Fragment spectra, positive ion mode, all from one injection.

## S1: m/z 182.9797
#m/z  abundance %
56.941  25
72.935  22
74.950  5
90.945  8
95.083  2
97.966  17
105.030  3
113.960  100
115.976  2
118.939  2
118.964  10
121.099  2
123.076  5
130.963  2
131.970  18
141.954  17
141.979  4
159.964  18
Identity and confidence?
Likely inorganic or metal-containing ion. Confidence 0.80. RT 6.8 min.

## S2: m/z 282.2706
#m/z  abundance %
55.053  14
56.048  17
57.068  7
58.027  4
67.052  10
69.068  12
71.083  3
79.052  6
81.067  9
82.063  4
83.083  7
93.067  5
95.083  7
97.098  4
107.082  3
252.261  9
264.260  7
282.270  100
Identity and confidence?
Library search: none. No formula scored well. Mass differences fit H2O to 264.260, CH2O to 252.261. RT 6.7 min.

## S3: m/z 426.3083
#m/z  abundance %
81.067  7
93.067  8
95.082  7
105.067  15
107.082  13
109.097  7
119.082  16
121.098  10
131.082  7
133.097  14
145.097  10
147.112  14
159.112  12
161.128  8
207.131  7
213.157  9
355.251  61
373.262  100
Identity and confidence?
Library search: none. Tentative formulas, best first: C21H40N5O4+ 0.16. Small ions: 147.112 C6H15N2O2+, 145.097 C6H13N2O2+, 133.097 C5H13N2O2+, 131.082 C5H11N2O2+, 121.098 C4H13N2O2+, 119.082 C4H11N2O2+. RT 6.2 min.

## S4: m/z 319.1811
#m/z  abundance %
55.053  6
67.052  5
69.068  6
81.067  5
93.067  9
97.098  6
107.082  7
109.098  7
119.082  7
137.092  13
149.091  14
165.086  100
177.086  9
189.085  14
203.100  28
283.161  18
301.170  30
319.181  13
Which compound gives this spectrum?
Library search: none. No formula scored well. Mass differences fit H2O to 301.170, 2 H2O to 283.161. Small ions: 149.091 C5H13N2O3+, 119.082 C4H11N2O2+. RT 6.2 min.

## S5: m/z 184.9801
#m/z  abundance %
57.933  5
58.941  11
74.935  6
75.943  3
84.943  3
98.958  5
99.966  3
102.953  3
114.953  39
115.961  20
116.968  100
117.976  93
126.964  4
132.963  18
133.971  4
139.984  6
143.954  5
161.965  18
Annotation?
Likely inorganic or metal-containing ion. Confidence 0.80. RT 6.7 min.

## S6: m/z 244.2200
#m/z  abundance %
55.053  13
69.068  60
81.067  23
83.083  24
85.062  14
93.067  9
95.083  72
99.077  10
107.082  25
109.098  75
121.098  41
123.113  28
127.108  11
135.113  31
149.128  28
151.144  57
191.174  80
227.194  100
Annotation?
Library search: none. No formula scored well. Mass differences fit NH3 to 227.194. RT 6.9 min.

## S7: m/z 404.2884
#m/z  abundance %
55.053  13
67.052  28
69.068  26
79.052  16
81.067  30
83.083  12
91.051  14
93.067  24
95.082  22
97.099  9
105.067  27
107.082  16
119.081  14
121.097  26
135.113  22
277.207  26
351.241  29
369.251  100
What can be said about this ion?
Ion formula probably C21H39N3NaO3+. Confidence 0.54. RT 6.9 min.
Annotated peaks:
- 105.067: C3H9N2O2+
- 107.082: C3H11N2O2+
- 119.081: C4H11N2O2+
- 121.097: C4H13N2O2+
- 135.113: C5H15N2O2+

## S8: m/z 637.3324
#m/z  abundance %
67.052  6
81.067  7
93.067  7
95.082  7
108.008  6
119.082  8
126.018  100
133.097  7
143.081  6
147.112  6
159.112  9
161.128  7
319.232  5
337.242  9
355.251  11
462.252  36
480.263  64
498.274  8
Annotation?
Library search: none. No formula scored well. Small ions: 147.112 C6H15N2O2+, 143.081 C6H11N2O2+, 133.097 C5H13N2O2+, 126.018 C5H4NO3+, 119.082 C4H11N2O2+. RT 6.9 min.

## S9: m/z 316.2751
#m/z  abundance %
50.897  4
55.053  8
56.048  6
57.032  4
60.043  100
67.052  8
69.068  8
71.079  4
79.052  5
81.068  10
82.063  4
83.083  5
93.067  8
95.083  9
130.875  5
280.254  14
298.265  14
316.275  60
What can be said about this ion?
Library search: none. No formula scored well. Mass differences fit H2O to 298.265, 2 H2O to 280.254. RT 6.4 min.

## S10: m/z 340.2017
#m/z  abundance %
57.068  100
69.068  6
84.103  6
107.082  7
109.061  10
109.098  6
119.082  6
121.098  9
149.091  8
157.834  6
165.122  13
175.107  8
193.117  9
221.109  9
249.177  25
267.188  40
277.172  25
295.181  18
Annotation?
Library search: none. No formula scored well. Mass differences fit CH3NO to 295.181. Small ions: 149.091 C5H13N2O3+. RT 6.1 min.

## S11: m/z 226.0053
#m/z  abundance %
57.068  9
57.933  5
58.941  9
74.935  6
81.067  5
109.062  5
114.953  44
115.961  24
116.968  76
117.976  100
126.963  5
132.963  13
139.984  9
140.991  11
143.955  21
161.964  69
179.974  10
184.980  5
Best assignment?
Likely inorganic or metal-containing ion. Confidence 0.80. RT 6.2 min.

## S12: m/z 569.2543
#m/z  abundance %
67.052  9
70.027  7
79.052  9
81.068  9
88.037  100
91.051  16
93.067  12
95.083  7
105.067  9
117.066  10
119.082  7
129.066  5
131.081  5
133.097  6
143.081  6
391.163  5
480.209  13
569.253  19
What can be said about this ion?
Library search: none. No formula scored well. Small ions: 143.081 C6H11N2O2+, 133.097 C5H13N2O2+, 131.081 C5H11N2O2+, 129.066 C5H9N2O2+, 119.082 C4H11N2O2+. RT 6.1 min.

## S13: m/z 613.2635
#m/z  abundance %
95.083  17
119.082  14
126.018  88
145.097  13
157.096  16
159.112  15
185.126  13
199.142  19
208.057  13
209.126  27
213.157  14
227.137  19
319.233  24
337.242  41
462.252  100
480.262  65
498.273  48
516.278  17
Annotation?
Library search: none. No formula scored well. Small ions: 145.097 C6H13N2O2+, 126.018 C5H4NO3+, 119.082 C4H11N2O2+. RT 6.3 min.

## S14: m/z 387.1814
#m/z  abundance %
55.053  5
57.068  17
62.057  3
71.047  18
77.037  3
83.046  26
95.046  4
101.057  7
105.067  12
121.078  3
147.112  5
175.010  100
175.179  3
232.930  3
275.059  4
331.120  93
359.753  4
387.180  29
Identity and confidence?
Ion formula probably C22H27O6+. This spectrum alone may not be enough to confirm it. Much of the strong signal is not assigned to this ion. RT 6.8 min.

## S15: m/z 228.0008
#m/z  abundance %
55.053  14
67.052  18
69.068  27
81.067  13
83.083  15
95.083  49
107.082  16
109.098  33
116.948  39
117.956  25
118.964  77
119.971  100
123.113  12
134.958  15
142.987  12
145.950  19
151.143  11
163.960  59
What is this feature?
Likely inorganic or metal-containing ion. Confidence 0.80. RT 6.9 min.

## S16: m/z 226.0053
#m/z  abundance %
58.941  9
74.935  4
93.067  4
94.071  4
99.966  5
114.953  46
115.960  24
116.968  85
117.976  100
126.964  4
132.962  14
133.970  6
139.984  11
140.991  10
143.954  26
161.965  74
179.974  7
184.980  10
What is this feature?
Likely inorganic or metal-containing ion. Confidence 0.80. RT 6.8 min.

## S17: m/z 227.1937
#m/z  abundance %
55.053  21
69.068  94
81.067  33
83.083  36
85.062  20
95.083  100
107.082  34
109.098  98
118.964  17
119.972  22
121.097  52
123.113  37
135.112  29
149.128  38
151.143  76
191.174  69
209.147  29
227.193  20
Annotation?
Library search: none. No formula scored well. RT 6.9 min.

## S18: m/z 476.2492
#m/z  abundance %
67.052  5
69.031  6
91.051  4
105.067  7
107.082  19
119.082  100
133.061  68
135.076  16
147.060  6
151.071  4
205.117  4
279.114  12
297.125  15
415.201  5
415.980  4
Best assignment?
Ion formula probably C26H38NO5S+. May be an in-source fragment. Much of the strong signal is not assigned to this ion. RT 6.8 min.

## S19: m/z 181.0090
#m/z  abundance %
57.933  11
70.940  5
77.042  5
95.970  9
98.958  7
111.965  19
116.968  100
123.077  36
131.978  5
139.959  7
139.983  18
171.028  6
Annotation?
Likely inorganic or metal-containing ion. Confidence 0.80. RT 6.5 min.

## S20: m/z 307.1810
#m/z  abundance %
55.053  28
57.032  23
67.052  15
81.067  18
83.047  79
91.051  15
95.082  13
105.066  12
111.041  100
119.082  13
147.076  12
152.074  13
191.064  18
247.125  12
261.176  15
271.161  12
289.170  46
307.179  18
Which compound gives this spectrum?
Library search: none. No formula scored well. Mass differences fit H2O to 289.170, 2 H2O to 271.161. RT 6.5 min.

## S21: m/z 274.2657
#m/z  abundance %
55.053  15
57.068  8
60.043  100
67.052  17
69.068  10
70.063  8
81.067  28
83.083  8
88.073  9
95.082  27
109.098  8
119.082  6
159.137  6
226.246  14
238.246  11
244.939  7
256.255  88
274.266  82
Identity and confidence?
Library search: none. No formula scored well. Mass differences fit H2O to 256.255. RT 6.4 min.

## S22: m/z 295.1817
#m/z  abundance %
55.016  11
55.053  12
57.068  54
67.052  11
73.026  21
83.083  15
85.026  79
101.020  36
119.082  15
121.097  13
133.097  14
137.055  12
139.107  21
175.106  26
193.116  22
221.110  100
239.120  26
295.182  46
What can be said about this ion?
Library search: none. No formula scored well. Small ions: 121.097 C4H13N2O2+, 119.082 C4H11N2O2+. RT 6.7 min.

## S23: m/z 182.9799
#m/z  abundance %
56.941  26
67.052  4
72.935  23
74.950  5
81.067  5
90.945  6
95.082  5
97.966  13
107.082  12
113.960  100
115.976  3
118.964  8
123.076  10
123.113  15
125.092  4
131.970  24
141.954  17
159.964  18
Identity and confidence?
Likely inorganic or metal-containing ion. Confidence 0.80. RT 6.3 min.

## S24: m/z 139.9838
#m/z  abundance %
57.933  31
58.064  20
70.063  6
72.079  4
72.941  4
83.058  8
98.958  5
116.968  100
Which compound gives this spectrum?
Likely inorganic or metal-containing ion. Confidence 0.80. RT 6.8 min.

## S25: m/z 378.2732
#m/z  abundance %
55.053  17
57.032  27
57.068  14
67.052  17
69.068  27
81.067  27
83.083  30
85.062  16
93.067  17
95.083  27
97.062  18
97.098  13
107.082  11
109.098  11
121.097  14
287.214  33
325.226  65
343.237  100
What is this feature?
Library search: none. No formula scored well. Mass differences fit H2O + NH3 to 343.237. Small ions: 121.097 C4H13N2O2+. RT 6.7 min.

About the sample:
Organism or sample type: Mus musculus
Instrument: Q Exactive
Study: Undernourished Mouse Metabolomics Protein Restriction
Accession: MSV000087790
